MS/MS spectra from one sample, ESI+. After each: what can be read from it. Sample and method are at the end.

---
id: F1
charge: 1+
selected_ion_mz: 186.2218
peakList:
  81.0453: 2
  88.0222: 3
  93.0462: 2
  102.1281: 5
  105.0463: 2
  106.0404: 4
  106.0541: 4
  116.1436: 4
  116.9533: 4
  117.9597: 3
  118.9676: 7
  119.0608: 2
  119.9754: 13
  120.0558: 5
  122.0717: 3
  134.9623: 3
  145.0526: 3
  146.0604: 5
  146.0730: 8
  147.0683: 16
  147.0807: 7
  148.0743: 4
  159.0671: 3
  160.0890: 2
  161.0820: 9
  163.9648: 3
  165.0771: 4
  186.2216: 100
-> Ion formula probably C12H28N+. May be an in-source fragment. Eluted at 626 s.

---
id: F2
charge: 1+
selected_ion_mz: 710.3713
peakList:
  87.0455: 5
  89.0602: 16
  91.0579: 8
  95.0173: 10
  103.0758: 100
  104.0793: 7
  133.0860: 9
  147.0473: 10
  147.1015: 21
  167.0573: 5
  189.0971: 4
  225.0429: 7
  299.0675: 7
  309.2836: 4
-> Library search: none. Formula candidates: C40H56NO8S+ 0.11. Fragments with one fitting formula: 89.0602 C4H9O2+, 87.0455 C4H7O2+. Often a marker: 89.0602 (polyethylene glycol unit); isomers are possible. Eluted at 631 s.

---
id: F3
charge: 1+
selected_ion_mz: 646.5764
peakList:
  79.9784: 10
  83.0868: 13  # C6H11+
  89.0611: 9
  103.0759: 75  # C5H11O2+
  104.0802: 10
  109.1026: 11  # C8H13+
  147.0483: 11
  147.1037: 14  # C7H15O3+
  147.1062: 16
  147.1188: 99  # C11H15+
  200.2378: 80  # C13H30N+
  234.7774: 11
  235.0554: 43
  257.7936: 12
  267.2365: 11
  269.2512: 19  # C17H33O2+
  284.7066: 11
  291.1197: 63
  295.2654: 12  # C19H35O2+
  299.0666: 13
  304.2708: 11
  309.2783: 99  # C20H37O2+
  311.2861: 12
  347.1763: 100
  441.2983: 56
  591.4048: 19
-> Ion formula probably C41H76NO4+. This scan alone may not settle the call. Eluted at 633 s.

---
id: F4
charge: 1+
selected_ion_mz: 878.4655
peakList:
  87.0455: 3
  89.0602: 13  # C4H9O2+
  91.0579: 6
  95.0164: 9
  103.0757: 100  # C5H11O2+
  104.0803: 5
  133.0860: 7
  147.0472: 8
  147.1014: 19  # C7H15O3+
  167.0579: 3
  191.0762: 3
  195.0534: 3
  225.0428: 6
  299.0671: 4
  359.0341: 3
-> Ion formula probably C38H72NO21+. Eluted at 635 s.

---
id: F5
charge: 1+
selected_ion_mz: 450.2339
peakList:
  83.0497: 5  # C5H7O+
  111.0443: 12  # C6H7O2+
  127.0754: 3
  129.0546: 4
  155.0702: 100
  156.0736: 10
  173.0808: 23  # C8H13O4+
  217.1069: 18  # C10H17O5+
  389.1803: 11  # C18H29O9+ (loss of C2H7NO)
  433.2067: 86  # C20H33O10+ (loss of NH3)
  434.2099: 25
-> [M+NH4]+ of C20H32O10, probably 1,4,7,14,17,20-hexaoxacyclohexacosane-8,13,21,26-tetrone, O=C1CCCCC(=O)OCCOCCOC(=O)CCCCC(=O)OCCOCCO1. Likely class: Carboxylic acids and derivatives. Eluted at 636 s.
Chance of each structure for C20H32O10 [M+NH4]+: 0.74 1,4,7,14,17,20-hexaoxacyclohexacosane-8,13,21,26-tetrone, O=C1CCCCC(=O)OCCOCCOC(=O)CCCCC(=O)OCCOCCO1 | 0.26 not listed

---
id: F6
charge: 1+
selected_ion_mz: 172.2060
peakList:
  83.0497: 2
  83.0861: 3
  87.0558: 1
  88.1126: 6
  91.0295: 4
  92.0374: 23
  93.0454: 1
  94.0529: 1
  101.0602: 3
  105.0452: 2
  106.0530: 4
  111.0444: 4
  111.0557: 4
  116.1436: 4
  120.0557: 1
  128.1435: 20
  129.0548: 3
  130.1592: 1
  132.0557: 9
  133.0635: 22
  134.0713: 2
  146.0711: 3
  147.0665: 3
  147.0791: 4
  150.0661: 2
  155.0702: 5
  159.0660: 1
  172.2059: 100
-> Ion formula probably C11H26N+. This scan alone may not settle the call. Eluted at 642 s.

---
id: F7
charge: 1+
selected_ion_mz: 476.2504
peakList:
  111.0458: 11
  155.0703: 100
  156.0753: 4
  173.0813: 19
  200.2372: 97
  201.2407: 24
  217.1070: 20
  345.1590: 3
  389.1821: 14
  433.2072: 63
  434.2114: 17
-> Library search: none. Formula candidates: C22H38NO10+ 0.32. Eluted at 642 s.

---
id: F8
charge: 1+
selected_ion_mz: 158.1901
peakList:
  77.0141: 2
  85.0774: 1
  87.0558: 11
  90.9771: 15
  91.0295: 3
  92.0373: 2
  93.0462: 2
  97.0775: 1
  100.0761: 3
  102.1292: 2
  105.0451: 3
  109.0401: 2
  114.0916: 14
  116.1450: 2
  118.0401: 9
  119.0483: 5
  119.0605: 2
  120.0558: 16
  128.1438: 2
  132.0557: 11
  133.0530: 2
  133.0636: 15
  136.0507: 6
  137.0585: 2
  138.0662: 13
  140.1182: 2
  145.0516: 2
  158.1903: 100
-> Reads as inorganic or metal-containing ion. This scan alone may not settle the call. Eluted at 643 s.

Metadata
Species: Homo sapiens
Instrument: Q Exactive
Study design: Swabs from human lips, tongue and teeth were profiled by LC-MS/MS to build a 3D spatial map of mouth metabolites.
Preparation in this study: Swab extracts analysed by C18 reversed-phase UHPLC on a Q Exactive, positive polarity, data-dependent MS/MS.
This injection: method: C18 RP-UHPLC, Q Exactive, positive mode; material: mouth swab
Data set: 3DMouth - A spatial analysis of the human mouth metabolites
